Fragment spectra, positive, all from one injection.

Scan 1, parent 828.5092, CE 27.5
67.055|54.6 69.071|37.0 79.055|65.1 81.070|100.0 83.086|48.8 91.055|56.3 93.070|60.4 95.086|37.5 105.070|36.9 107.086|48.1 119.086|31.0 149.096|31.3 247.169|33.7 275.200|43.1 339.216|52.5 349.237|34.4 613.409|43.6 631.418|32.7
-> Fragments with one fitting formula: 107.086 C8H11+, 95.086 C7H11+, 93.070 C7H9+, 91.055 C7H7+, 83.086 C6H11+, 81.070 C6H9+, 79.055 C6H7+, 67.055 C5H7+. Often a marker: 91.055 (benzyl or tropylium); isomers are possible.

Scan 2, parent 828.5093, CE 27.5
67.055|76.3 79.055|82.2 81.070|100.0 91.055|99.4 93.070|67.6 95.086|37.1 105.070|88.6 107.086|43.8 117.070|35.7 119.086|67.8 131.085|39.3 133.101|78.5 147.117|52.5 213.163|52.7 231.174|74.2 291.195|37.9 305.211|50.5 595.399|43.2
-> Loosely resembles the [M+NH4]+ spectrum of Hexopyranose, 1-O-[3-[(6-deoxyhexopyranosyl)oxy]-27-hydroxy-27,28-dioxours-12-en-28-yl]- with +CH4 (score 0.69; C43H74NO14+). Fragments with one fitting formula: 133.101 C10H13+, 119.086 C9H11+, 105.070 C8H9+, 93.070 C7H9+, 91.055 C7H7+, 81.070 C6H9+, 79.055 C6H7+, 67.055 C5H7+. Often a marker: 91.055 (benzyl or tropylium); isomers are possible.

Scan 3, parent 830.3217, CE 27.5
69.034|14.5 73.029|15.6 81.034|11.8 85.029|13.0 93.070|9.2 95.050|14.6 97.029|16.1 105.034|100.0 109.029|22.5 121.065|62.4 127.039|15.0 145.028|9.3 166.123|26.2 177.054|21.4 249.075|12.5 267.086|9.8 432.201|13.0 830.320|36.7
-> Fragments with one fitting formula: 127.039 C6H7O3+, 121.065 C8H9O+, 109.029 C6H5O2+, 97.029 C5H5O2+, 95.050 C6H7O+, 85.029 C4H5O2+, 73.029 C3H5O2+, 69.034 C4H5O+.

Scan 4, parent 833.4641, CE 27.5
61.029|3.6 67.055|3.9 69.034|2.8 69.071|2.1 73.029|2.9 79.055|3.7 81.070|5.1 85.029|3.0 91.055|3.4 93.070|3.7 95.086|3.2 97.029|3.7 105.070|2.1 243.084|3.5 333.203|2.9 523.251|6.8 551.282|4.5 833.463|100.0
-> Fragments with one fitting formula: 97.029 C5H5O2+, 95.086 C7H11+, 93.070 C7H9+, 91.055 C7H7+, 81.070 C6H9+, 79.055 C6H7+, 67.055 C5H7+, 61.029 C2H5O2+. Often a marker: 91.055 (benzyl or tropylium); isomers are possible.

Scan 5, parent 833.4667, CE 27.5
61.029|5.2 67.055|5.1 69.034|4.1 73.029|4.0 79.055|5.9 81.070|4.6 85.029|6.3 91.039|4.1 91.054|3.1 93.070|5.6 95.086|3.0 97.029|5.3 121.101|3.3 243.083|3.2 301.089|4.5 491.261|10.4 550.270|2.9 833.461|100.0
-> Fragments with one fitting formula: 97.029 C5H5O2+, 93.070 C7H9+, 85.029 C4H5O2+, 81.070 C6H9+, 79.055 C6H7+, 69.034 C4H5O+, 67.055 C5H7+, 61.029 C2H5O2+.

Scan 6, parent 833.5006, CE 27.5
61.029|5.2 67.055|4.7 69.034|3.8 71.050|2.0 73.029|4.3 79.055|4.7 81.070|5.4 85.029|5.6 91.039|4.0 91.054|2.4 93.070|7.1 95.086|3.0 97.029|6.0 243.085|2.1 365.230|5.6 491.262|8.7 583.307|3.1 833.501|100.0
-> Fragments with one fitting formula: 97.029 C5H5O2+, 93.070 C7H9+, 85.029 C4H5O2+, 81.070 C6H9+, 79.055 C6H7+, 73.029 C3H5O2+, 67.055 C5H7+, 61.029 C2H5O2+.

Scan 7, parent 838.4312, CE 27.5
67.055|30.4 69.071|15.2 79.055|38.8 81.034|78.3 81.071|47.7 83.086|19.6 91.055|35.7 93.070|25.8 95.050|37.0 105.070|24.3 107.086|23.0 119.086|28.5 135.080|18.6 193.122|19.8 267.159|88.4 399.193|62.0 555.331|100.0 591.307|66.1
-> Fragments with one fitting formula: 119.086 C9H11+, 95.050 C6H7O+, 93.070 C7H9+, 91.055 C7H7+, 81.071 C6H9+, 81.034 C5H5O+, 79.055 C6H7+, 67.055 C5H7+. Often a marker: 91.055 (benzyl or tropylium); isomers are possible.

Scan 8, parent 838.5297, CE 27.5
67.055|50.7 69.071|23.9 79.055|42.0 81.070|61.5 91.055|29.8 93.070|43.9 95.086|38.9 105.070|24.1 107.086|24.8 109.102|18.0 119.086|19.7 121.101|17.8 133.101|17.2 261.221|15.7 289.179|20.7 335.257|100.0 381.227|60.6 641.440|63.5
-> Fragments with one fitting formula: 107.086 C8H11+, 105.070 C8H9+, 95.086 C7H11+, 93.070 C7H9+, 91.055 C7H7+, 81.070 C6H9+, 79.055 C6H7+, 67.055 C5H7+. Often a marker: 91.055 (benzyl or tropylium); isomers are possible.

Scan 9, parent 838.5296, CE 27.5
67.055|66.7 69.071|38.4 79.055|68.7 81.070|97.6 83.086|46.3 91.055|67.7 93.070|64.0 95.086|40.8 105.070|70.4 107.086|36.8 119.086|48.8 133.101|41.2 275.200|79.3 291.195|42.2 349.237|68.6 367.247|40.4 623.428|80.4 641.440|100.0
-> Fragments: 641.440 C39H61O7+, 275.200 C18H27O2+, 105.070 C8H9+, 81.070 C6H9+. Best ion formula, uncertain: C45H76NO13+.

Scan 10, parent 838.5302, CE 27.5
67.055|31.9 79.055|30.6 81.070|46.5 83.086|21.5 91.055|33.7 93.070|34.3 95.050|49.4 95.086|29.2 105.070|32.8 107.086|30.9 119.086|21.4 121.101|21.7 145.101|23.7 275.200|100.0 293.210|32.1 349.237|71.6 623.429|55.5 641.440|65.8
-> Peaks explained: 641.440 C39H61O7+, 349.237 C21H33O4+, 275.200 C18H27O2+, 95.050 C6H7O+. Best ion formula, uncertain: C45H76NO13+.

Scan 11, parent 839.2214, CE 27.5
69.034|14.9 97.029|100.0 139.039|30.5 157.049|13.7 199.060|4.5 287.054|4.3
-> Fragments with one fitting formula: 97.029 C5H5O2+, 69.034 C4H5O+.

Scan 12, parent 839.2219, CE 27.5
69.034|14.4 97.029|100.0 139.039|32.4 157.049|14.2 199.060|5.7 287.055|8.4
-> Fragments with one fitting formula: 97.029 C5H5O2+, 69.034 C4H5O+.

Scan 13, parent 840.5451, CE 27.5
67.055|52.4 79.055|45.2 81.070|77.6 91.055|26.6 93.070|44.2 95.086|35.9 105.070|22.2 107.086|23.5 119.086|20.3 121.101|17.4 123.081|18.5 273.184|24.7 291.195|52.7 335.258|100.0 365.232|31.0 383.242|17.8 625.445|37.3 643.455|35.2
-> Fragments with one fitting formula: 107.086 C8H11+, 105.070 C8H9+, 95.086 C7H11+, 93.070 C7H9+, 91.055 C7H7+, 81.070 C6H9+, 79.055 C6H7+, 67.055 C5H7+. Often a marker: 91.055 (benzyl or tropylium); isomers are possible.

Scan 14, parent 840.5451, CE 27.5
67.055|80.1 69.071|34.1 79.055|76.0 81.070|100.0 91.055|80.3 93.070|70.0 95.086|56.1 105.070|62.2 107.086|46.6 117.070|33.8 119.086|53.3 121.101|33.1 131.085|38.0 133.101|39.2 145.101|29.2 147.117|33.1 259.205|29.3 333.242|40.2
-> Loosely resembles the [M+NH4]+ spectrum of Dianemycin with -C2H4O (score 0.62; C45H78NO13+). Fragments with one fitting formula: 119.086 C9H11+, 105.070 C8H9+, 95.086 C7H11+, 93.070 C7H9+, 91.055 C7H7+, 81.070 C6H9+, 79.055 C6H7+, 67.055 C5H7+. Often a marker: 91.055 (benzyl or tropylium); isomers are possible.

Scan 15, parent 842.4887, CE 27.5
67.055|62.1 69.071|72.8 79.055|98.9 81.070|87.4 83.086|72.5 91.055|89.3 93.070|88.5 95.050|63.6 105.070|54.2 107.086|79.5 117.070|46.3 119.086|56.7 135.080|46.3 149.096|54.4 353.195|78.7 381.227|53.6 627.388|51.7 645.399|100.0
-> Fragment formulas: 645.399 C37H57O9+, 93.070 C7H9+, 91.055 C7H7+, 79.055 C6H7+. Best ion formula, uncertain: C43H72NO15+.

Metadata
Species named by the depositors: Aconitum carmichaelii
Acquired on: Q Exactive
Data set: Reference metabolome of Aconitum carmichaelii, several tissues, redundant spectra removed
